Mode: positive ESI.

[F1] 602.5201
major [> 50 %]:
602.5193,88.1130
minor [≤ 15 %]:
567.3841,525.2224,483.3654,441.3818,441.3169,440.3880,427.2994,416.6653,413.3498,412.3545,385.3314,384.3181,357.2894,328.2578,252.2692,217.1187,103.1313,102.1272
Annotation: By mass alone: 102.1272 C6H16N+, 88.1130 C5H14N+. RT 10.8 min.

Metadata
Run type: pooled QC
Method: positive mode
Title: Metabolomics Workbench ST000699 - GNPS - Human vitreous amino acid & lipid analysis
